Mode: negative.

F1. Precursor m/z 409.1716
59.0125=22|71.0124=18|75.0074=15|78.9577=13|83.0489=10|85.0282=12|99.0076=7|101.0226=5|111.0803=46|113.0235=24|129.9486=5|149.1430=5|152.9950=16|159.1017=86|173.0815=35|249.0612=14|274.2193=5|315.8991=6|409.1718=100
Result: Ion formula probably C17H29O11-. Collision energy 27.5.

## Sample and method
Study organism: Cucurbita moschata
Instrument: Q Exactive
Dataset: Reference metabolome of Cucurbita moschata, several tissues, redundant spectra removed
